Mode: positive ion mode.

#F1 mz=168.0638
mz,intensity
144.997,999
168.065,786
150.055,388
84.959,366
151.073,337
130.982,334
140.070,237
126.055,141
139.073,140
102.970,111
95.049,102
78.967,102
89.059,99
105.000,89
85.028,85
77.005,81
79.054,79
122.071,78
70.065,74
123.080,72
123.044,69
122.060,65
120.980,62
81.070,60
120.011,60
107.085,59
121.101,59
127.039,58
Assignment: Small ions: 140.070 C7H10NO2+, 127.039 C6H7O3+, 126.055 C6H8NO2+, 123.044 C7H7O2+, 122.071 C6H8N3+, 122.060 C7H8NO+, 95.049 C6H7O+, 89.059 C4H9O2+, 85.028 C4H5O2+, 81.070 C6H9+, 79.054 C6H7+, 70.065 C4H8N+. Elutes at 0.4 min.

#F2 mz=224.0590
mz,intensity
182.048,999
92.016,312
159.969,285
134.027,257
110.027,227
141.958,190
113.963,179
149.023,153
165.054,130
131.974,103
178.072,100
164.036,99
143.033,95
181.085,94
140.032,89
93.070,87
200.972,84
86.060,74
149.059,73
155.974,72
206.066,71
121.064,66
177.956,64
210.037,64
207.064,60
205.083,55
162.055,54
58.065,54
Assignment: Mass differences fit C2H2O to 182.048, C5H8O4 to 92.016. Small ions: 121.064 C8H9O+, 93.070 C7H9+, 86.060 C4H8NO+, 58.065 C3H8N+. Elutes at 0.4 min.

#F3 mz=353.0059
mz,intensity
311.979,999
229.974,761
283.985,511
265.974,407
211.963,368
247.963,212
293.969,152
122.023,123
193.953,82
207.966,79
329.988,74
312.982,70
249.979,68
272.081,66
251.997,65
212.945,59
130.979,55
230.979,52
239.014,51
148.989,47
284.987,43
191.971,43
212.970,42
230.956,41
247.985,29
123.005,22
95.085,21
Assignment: Reads as inorganic or metal-containing ion. Estimated probability 0.65. Elutes at 0.4 min.

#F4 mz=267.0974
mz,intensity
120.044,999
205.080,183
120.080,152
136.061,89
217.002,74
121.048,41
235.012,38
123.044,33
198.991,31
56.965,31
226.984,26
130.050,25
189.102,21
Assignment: [M+H]+ of C12H14N2O5; probably Aminobenzoyl-glutamate, Nc1ccc(C(=O)NC(CCC(=O)O)C(=O)O)cc1 or a near isomer. Likely class: Carboxylic acids and derivatives. Estimated probability 0.79. Elutes at 0.5 min.
Possible structures for C12H14N2O5 [M+H]+ (probability): Aminobenzoyl-glutamate, Nc1ccc(C(=O)NC(CCC(=O)O)C(=O)O)cc1, p=38% | other, p=62%
Assigned peaks: 120.080 = C8H10N+ | 120.044 = C7H6NO+

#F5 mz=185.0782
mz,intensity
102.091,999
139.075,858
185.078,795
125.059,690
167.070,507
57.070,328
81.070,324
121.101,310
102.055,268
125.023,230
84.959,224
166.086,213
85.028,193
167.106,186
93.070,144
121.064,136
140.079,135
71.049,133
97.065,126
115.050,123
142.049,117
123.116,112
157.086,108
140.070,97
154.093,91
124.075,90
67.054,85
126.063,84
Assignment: Ion formula C7H14NaO4+; adduct and structure open. This ion alone may not settle the call. Elutes at 0.5 min.

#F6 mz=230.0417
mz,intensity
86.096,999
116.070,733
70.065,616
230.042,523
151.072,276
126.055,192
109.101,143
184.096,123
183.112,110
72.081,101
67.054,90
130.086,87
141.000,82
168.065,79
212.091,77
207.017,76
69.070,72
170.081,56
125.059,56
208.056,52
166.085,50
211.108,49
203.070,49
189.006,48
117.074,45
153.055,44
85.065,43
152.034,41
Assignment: Tentative composition C10H9NNaO4+. This ion alone may not settle the call. Some main peaks are unassigned, so the spectrum may be mixed. Elutes at 0.7 min.

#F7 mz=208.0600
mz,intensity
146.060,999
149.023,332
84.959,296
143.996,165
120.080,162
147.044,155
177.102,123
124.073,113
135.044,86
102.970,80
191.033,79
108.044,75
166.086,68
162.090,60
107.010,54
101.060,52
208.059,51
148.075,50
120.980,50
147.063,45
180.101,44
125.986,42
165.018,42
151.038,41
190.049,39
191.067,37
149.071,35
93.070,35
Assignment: Tentative composition C10H10NO4+. Estimated probability 0.80. Elutes at 0.7 min.
Assigned peaks: 208.059 = precursor | 191.033 = C10H7O4+ (loss of NH3) | 165.018 = C8H5O4+ (loss of C2H5N) | 151.038 = C8H7O3+ (loss of C2H3NO) | 149.023 = C8H5O3+ (loss of C2H5NO) | 147.044 = C9H7O2+ (loss of CH3NO2) | 146.060 = C9H8NO+ (loss of CH2O3) | 135.044 = C8H7O2+ (loss of C2H3NO2) | 120.080 = C8H10N+ (loss of C2O4) | 108.044 = C6H6NO+

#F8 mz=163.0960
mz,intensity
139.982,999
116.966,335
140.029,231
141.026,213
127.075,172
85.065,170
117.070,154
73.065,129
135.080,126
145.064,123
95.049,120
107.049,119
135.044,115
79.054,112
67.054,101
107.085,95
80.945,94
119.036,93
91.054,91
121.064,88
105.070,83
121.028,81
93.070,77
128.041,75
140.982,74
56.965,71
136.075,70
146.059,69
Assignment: Ion formula C7H15O4+; adduct and structure open. A better scan would help confirm this. Elutes at 0.8 min.

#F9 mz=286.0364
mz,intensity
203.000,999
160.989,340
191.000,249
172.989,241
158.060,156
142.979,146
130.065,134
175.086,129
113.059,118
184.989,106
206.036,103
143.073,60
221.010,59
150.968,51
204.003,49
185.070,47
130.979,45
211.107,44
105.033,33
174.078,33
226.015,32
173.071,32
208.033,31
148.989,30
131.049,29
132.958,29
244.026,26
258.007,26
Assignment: Reads as metal adduct ion. Estimated probability 0.55. Elutes at 1.1 min.

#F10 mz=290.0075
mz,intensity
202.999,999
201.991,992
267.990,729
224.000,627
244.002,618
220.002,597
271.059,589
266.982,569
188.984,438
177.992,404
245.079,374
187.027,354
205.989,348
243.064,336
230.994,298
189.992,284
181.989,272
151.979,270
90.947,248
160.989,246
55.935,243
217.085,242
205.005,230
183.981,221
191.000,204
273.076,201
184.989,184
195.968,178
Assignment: Mass differences fit CH2O2 to 244.002. Elutes at 1.2 min.

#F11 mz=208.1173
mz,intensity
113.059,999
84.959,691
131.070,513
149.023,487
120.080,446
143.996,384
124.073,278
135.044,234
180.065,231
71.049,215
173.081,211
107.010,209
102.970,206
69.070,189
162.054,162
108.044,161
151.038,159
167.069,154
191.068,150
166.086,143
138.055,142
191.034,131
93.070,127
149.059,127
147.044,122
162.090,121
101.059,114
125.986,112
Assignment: Tentative composition C8H18NO5+. Elutes at 1.2 min.

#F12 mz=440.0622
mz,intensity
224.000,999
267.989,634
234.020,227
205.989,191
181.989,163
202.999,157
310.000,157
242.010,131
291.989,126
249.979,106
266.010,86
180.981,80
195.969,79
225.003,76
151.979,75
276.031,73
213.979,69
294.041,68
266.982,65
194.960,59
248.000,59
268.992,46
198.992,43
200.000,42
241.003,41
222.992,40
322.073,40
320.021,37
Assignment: Not annotated. Elutes at 1.2 min.

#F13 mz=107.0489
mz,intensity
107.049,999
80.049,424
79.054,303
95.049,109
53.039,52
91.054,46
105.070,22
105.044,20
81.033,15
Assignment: Ion formula C7H7O+; adduct and structure open. Elutes at 1.4 min.

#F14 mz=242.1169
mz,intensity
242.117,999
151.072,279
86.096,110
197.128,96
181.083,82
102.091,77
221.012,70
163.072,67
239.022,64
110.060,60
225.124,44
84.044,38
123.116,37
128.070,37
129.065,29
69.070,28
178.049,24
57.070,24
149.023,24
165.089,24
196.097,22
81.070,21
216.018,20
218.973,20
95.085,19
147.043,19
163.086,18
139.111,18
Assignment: Small ions: 139.111 C9H15O+, 128.070 C6H10NO2+, 110.060 C6H8NO+, 102.091 C5H12NO+, 95.085 C7H11+, 86.096 C5H12N+, 84.044 C4H6NO+, 81.070 C6H9+, 69.070 C5H9+, 57.070 C4H9+. Commonly read as 86.096 (leucine or isoleucine immonium), though other structures fit. Elutes at 1.6 min.

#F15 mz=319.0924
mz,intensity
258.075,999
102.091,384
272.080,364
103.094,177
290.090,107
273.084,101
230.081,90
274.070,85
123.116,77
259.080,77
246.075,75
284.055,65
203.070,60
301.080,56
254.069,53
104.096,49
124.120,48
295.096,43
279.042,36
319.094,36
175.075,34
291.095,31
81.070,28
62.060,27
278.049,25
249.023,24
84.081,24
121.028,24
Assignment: Small ions: 123.116 C9H15+, 102.091 C5H12NO+. Elutes at 2.2 min.

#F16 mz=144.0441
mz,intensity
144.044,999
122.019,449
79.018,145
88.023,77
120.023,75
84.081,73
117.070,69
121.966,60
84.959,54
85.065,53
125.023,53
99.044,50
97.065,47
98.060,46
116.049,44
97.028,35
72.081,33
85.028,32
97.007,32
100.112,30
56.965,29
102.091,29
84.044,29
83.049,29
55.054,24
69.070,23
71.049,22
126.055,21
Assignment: Tentative composition C9H6NO+. This ion alone may not settle the call. Elutes at 2.2 min.

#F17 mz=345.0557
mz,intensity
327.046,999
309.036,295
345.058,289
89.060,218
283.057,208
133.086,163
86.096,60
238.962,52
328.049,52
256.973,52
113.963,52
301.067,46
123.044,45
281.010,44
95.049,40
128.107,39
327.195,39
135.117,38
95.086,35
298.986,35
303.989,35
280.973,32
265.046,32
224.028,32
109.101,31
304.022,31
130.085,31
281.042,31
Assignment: Likely formula C15H14O8 ([M+Na]+, ion C15H14NaO8+). Estimated probability 0.85. Elutes at 2.3 min.
Assigned peaks: 345.058 = precursor | 327.046 = C15H12NaO7+ (loss of H2O) | 301.067 = C14H14NaO6+ (loss of CO2) | 283.057 = C14H12NaO5+ (loss of CH2O3) | 123.044 = C7H7O2+ | 89.060 = C4H9O2+

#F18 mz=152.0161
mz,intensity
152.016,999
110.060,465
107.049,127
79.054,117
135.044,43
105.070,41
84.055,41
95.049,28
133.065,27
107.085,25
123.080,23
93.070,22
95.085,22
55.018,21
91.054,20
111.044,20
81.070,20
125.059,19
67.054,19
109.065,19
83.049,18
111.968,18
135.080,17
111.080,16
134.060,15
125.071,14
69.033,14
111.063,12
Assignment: Unknown. Elutes at 2.3 min.

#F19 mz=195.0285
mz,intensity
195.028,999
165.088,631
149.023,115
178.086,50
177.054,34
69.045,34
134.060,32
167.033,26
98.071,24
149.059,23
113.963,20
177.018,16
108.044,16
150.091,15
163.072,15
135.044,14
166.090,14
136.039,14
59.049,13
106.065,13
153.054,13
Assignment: Mass differences fit CH2O2 to 149.023. Elutes at 2.4 min.

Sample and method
Source: Alternaria
Instrument: Q Exactive
Preparation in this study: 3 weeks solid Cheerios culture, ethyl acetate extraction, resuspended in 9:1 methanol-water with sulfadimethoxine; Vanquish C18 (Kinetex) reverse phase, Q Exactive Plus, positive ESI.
Extract: ethyl acetate
Time: 3 weeks
Material: fungal culture extract
Method: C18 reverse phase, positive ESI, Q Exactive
Dataset: Chemical and Genetic Fungal Diversity
